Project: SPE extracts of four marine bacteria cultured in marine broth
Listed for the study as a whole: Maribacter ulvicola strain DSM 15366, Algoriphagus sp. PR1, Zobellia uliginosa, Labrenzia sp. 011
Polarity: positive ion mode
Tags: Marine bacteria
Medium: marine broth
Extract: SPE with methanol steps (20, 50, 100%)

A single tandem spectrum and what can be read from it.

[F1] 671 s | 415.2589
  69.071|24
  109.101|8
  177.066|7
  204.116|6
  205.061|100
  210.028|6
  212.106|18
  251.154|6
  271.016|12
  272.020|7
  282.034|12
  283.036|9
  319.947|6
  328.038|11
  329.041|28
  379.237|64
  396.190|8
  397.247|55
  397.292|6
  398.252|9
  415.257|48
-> Ranked ion formulas (unconfirmed): C24H35N2O4+ (48% of fragment height). Top candidate: [M+H]+ of C24H34N2O4. Assuming C24H35N2O4+: main product ions: 397.247 C24H33N2O3+, 379.237 C24H31N2O2+, 251.154 C17H19N2+, 205.061 C10H9N2O3+, 177.066 C9H9N2O2+, 109.101 C8H13+, 69.071 C5H9+. Losses from the precursor: H2O to 397.247, 2 H2O to 379.237.
